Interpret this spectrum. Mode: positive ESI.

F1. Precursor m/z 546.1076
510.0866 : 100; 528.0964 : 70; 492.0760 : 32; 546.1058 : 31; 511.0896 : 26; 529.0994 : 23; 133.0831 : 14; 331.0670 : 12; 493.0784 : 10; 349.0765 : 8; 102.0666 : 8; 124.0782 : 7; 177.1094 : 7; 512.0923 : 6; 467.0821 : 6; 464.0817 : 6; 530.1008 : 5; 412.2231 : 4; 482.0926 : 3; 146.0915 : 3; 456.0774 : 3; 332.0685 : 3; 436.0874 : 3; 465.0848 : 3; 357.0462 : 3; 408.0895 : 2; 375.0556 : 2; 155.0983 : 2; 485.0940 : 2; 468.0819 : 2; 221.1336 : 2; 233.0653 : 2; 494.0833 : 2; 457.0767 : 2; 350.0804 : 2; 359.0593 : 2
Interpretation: Ion formula probably C27H20N3O10+. This scan alone may not settle the call. tR 6.9 min.
Fragment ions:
  102.0666 = C3H8N3O+
  492.0760 = C27H14N3O7+ (3 H2O lost)
  510.0866 = C27H16N3O8+ (2 H2O lost)
  528.0964 = C27H18N3O9+ (H2O lost)
  546.1058 = C27H20N3O10+ precursor

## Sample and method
Listed for the study as a whole: Homo sapiens, Rattus norvegicus
Acquired on: maXis
Preparation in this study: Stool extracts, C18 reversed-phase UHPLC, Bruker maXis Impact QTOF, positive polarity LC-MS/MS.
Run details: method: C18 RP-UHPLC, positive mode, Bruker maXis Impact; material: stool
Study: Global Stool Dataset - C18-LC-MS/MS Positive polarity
